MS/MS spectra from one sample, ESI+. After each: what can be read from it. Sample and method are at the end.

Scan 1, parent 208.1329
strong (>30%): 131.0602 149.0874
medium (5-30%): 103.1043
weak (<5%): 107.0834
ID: Tentative composition C12H18NO2+. This scan alone may not settle the call. Much of the strong signal is not assigned to this ion. It comes off at 8.5 min.

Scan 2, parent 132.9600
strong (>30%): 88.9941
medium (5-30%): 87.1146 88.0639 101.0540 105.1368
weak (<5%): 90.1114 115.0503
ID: Likely inorganic or metal-containing ion. This scan alone may not settle the call. It comes off at 8.4 min.

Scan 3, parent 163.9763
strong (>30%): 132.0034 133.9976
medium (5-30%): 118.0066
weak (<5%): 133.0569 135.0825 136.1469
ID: Likely inorganic or metal-containing ion. This scan alone may not settle the call. It comes off at 8.5 min.

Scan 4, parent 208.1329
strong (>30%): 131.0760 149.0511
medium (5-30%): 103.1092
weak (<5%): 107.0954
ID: Tentative composition C12H18NO2+. This scan alone may not settle the call. Much of the strong signal is not assigned to this ion. It comes off at 8.4 min.

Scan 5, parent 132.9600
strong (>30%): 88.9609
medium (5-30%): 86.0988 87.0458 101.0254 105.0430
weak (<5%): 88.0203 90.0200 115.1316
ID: Likely inorganic or metal-containing ion. This scan alone may not settle the call. It comes off at 8.5 min.

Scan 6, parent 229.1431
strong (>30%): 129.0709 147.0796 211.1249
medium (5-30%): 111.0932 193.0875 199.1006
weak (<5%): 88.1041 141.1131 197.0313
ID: Tentative composition C12H21O4+. This scan alone may not settle the call. Much of the strong signal is not assigned to this ion. It comes off at 8.4 min.

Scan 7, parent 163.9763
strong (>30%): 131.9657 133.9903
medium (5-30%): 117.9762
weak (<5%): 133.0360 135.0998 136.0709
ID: Likely inorganic or metal-containing ion. This scan alone may not settle the call. It comes off at 8.4 min.

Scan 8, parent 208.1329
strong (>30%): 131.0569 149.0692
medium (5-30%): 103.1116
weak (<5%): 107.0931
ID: Tentative composition C12H18NO2+. This scan alone may not settle the call. Much of the strong signal is not assigned to this ion. It comes off at 8.5 min.

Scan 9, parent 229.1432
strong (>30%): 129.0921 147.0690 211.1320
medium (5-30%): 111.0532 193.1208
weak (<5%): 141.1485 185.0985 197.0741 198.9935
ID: Tentative composition C12H21O4+. This scan alone may not settle the call. It comes off at 8.5 min.
Peaks: m/z 211.1320 C12H19O3+ loss of H2O; m/z 193.1208 C12H17O2+ loss of 2 H2O; m/z 129.0921 C7H13O2+

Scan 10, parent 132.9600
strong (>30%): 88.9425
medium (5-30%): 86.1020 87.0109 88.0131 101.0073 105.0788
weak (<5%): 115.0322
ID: Likely inorganic or metal-containing ion. This scan alone may not settle the call. It comes off at 8.5 min.

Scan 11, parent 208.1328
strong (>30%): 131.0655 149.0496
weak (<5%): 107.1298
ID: Tentative composition C12H18NO2+. This scan alone may not settle the call. Much of the strong signal is not assigned to this ion. It comes off at 8.4 min.

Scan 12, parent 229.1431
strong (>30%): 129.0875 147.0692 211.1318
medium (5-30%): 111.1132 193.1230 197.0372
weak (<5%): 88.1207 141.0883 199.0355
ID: Tentative composition C12H21O4+. This scan alone may not settle the call. It comes off at 8.5 min.
Peaks: m/z 211.1318 C12H19O3+ loss of H2O; m/z 193.1230 C12H17O2+ loss of 2 H2O

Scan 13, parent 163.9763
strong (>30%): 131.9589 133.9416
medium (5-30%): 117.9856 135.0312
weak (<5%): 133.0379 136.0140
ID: Likely inorganic or metal-containing ion. This scan alone may not settle the call. It comes off at 8.5 min.

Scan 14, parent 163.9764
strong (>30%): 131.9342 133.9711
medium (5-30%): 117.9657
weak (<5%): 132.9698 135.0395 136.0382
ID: Likely inorganic or metal-containing ion. This scan alone may not settle the call. It comes off at 8.5 min.

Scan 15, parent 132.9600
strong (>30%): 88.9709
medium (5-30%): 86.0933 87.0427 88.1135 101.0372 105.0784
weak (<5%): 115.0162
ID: Likely inorganic or metal-containing ion. This scan alone may not settle the call. It comes off at 8.5 min.

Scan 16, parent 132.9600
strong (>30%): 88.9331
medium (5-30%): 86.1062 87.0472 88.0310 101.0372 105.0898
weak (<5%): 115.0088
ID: Likely inorganic or metal-containing ion. This scan alone may not settle the call. It comes off at 8.5 min.

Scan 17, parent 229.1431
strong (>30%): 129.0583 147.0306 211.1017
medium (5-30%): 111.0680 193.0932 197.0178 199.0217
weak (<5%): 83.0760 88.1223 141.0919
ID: Tentative composition C12H21O4+. This scan alone may not settle the call. Much of the strong signal is not assigned to this ion. It comes off at 8.5 min.

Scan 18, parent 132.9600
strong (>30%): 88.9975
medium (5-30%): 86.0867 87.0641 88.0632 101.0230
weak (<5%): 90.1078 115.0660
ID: Likely inorganic or metal-containing ion. This scan alone may not settle the call. It comes off at 8.5 min.

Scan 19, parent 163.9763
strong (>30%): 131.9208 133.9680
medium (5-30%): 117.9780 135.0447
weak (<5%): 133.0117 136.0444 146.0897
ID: Likely inorganic or metal-containing ion. This scan alone may not settle the call. It comes off at 8.4 min.

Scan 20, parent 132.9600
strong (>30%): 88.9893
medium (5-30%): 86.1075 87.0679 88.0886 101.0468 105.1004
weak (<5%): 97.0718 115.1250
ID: Likely inorganic or metal-containing ion. This scan alone may not settle the call. It comes off at 8.4 min.

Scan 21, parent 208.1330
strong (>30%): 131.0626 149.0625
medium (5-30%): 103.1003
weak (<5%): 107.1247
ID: Tentative composition C12H18NO2+. This scan alone may not settle the call. Much of the strong signal is not assigned to this ion. It comes off at 8.5 min.

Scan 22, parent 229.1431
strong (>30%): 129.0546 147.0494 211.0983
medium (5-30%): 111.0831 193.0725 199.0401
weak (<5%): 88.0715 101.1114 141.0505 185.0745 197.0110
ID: Tentative composition C12H21O4+. This scan alone may not settle the call. Much of the strong signal is not assigned to this ion. It comes off at 8.5 min.

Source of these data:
Species: Homo sapiens
Acquired on: LTQ Orbitrap Velos (Thermo Scientific)
Material: maternal plasma
Study: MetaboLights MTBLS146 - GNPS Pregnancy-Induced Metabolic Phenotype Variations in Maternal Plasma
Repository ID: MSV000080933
